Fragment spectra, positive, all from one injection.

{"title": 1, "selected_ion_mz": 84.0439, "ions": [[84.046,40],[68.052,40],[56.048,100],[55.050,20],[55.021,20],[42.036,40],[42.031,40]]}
The ion is C4H6NO+. This scan alone may not settle the call. The spectrum may be mixed. RT 1.7 min.

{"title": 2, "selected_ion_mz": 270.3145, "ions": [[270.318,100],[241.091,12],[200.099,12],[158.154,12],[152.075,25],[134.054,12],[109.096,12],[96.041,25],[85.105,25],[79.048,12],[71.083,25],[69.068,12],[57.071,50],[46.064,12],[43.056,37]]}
By mass alone: 69.068 C5H9+, 57.071 C4H9+, 46.064 C2H8N+. Formula: undetermined. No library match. RT 1.7 min.

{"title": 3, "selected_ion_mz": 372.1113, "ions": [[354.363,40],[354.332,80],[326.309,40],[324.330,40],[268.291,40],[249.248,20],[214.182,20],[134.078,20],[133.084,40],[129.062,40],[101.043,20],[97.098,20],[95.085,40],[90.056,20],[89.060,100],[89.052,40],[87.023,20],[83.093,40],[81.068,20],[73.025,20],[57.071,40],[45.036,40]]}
By mass alone: 95.085 C7H11+, 90.056 C3H8NO2+, 89.060 C4H9O2+, 57.071 C4H9+. Possible markers: 89.060 (polyethylene glycol unit). Formula: undetermined. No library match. The spectrum may be mixed. RT 1.7 min.

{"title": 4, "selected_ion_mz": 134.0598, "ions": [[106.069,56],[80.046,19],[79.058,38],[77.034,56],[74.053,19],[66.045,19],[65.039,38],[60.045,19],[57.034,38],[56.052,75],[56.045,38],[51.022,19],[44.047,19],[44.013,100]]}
Tentative composition C8H8NO+. Possibly formed in the source. Some main peaks are unassigned, so the spectrum may be mixed. RT 1.7 min.

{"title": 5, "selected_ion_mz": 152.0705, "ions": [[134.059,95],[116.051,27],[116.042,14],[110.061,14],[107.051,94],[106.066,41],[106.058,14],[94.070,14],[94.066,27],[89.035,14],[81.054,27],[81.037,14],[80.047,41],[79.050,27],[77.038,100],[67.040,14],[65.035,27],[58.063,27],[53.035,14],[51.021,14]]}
The ion is C8H10NO2+. This scan alone may not settle the call. Some main peaks are unassigned, so the spectrum may be mixed. RT 1.7 min.

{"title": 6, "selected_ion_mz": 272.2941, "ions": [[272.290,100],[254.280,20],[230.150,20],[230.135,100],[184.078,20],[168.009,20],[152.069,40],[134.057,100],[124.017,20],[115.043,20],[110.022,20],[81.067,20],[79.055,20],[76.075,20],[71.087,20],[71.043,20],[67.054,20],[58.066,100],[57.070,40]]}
By mass alone: 76.075 C3H10NO+, 58.066 C3H8N+, 57.070 C4H9+. Formula: undetermined. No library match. The spectrum may be mixed. RT 1.7 min.

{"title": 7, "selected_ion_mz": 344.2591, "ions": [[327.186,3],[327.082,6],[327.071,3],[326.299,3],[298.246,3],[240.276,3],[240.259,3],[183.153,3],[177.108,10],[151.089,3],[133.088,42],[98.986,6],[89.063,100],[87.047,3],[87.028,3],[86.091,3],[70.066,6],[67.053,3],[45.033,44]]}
By mass alone: 70.066 C4H8N+, 45.033 C2H5O+. Formula: undetermined. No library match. The spectrum may be mixed. RT 1.7 min.

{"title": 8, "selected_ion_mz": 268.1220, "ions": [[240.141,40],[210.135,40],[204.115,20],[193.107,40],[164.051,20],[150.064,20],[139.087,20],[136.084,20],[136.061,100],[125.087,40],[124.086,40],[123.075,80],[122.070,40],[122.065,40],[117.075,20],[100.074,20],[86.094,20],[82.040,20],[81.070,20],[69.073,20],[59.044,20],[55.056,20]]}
Mass differences fit C6H10O4 to 122.065. By mass alone: 81.070 C6H9+. Formula: undetermined. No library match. RT 1.7 min.

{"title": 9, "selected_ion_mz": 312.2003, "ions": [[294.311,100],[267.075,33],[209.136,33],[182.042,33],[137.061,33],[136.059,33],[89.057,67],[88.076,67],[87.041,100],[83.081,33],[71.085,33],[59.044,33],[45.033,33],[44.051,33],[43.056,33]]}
Tentative composition C13H30NO7+. This spectrum alone may not be enough to confirm it. The spectrum may be mixed. RT 1.7 min.

{"title": 10, "selected_ion_mz": 844.5249, "ions": [[841.915,25],[786.564,25],[785.539,25],[785.508,25],[785.488,100,"C44H75KO7P+"],[785.453,75,"C43H71KO8P+"],[785.417,25],[184.067,50]]}
A weak lead: PC 38:6, C46H80NO8P, [M+K]+. Another ion of the same compound would help confirm this. (p = 0.55). RT 1.7 min.

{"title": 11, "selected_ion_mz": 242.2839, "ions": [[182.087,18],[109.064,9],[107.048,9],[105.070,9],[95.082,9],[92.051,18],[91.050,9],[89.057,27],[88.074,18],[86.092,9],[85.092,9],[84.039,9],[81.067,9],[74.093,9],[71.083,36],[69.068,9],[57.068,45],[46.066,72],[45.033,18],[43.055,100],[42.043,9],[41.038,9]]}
By mass alone: 46.066 C2H8N+, 43.055 C3H7+, 41.038 C3H5+. Formula: undetermined. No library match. RT 1.7 min.

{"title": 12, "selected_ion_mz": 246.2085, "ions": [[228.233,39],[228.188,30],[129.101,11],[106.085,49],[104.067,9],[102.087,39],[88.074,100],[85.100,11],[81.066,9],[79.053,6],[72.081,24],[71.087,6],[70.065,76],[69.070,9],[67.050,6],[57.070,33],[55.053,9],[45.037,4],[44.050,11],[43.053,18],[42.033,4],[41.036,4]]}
By mass alone: 72.081 C4H10N+, 44.050 C2H6N+, 43.053 C3H7+. Formula: undetermined. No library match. The spectrum may be mixed. RT 1.7 min.

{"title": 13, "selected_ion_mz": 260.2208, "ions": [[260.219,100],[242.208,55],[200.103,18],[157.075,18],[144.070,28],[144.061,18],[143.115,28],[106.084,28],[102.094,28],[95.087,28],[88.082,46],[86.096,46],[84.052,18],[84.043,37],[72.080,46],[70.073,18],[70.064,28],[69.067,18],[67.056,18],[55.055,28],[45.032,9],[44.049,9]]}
By mass alone: 86.096 C5H12N+, 72.080 C4H10N+, 70.064 C4H8N+, 55.055 C4H7+, 45.032 C2H5O+, 44.049 C2H6N+. Possible markers: 86.096 (leucine or isoleucine immonium), 70.064 (proline immonium). Formula: undetermined. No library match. RT 1.7 min.

{"title": 14, "selected_ion_mz": 186.0748, "ions": [[141.048,3],[131.063,3],[130.162,3],[130.061,3],[127.002,3],[126.058,12],[98.060,3],[97.026,3],[95.085,3],[84.045,100,"C4H6NO+"],[80.051,3],[71.089,3],[70.064,5,"C4H8N+"],[61.030,8],[57.075,3],[57.072,7],[56.052,3],[43.016,7],[41.038,5,"C3H5+"]]}
Tentative composition C8H12NO4+. (p = 0.81). RT 1.8 min.

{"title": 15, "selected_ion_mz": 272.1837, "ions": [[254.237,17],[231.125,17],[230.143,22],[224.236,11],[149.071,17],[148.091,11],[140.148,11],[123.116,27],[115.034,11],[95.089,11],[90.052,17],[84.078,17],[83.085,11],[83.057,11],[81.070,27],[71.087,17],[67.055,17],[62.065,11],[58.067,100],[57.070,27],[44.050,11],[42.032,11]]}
Tentative composition C14H26NO4+. Some main peaks are unassigned, so the spectrum may be mixed. RT 1.8 min.

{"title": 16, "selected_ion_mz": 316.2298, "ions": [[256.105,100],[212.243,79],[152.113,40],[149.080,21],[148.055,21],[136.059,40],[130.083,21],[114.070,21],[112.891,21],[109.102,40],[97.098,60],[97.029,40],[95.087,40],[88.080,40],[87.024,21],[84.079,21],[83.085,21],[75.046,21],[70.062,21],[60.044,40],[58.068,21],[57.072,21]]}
By mass alone: 109.102 C8H13+, 95.087 C7H11+, 84.079 C5H10N+, 83.085 C6H11+, 60.044 C2H6NO+. Possible markers: 84.079 (lysine or pipecolate immonium). Formula: undetermined. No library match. The spectrum may be mixed. RT 1.8 min.

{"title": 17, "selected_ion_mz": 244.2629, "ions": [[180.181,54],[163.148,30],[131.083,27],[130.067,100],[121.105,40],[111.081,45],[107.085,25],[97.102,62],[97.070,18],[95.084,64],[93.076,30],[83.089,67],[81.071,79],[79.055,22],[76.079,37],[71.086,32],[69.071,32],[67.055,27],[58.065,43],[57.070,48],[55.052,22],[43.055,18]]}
Tentative composition C15H34NO+. This scan alone may not settle the call. Some main peaks are unassigned, so the spectrum may be mixed. RT 1.8 min.

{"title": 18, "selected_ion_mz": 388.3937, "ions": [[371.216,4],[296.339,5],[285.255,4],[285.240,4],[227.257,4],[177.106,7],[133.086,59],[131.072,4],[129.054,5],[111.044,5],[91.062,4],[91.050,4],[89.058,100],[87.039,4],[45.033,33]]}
Tentative composition C27H50N+. Some main peaks are unassigned, so the spectrum may be mixed. The spectrum may be mixed. RT 1.8 min.

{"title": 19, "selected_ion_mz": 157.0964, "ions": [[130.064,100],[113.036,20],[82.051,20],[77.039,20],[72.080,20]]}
By mass alone: 72.080 C4H10N+. Formula: undetermined. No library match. The spectrum may be mixed. RT 1.8 min.

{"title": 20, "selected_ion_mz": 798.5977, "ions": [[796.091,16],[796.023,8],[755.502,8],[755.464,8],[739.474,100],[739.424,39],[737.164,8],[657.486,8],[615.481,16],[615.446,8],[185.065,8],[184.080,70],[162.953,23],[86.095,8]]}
Tentative composition C45H85NO8P+. This scan alone may not settle the call. The spectrum may be mixed. RT 1.8 min.

{"title": 21, "selected_ion_mz": 806.5646, "ions": [[806.568,100,"C46H81NO8P+ (precursor)"],[804.020,1],[798.547,3],[747.482,3],[747.443,2],[647.453,1],[623.532,1],[623.483,1],[496.354,1],[184.076,46,"C12H10NO+"]]}
C46H81NO8P+; most likely C46H80NO8P as [M+H]+. No structure assigned. Class: Glycerophospholipids. (p = 0.93). RT 1.8 min.

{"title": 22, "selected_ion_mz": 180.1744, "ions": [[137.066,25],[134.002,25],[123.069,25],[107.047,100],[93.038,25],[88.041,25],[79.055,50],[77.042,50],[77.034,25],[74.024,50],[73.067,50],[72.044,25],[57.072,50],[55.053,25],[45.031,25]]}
Tentative composition C12H22N+. Possibly formed in the source. Some main peaks are unassigned, so the spectrum may be mixed. The spectrum may be mixed. RT 1.8 min.

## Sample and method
Organism or sample type: Homo sapiens
Instrument: ABI Sciex 6600 TripleTOF
Run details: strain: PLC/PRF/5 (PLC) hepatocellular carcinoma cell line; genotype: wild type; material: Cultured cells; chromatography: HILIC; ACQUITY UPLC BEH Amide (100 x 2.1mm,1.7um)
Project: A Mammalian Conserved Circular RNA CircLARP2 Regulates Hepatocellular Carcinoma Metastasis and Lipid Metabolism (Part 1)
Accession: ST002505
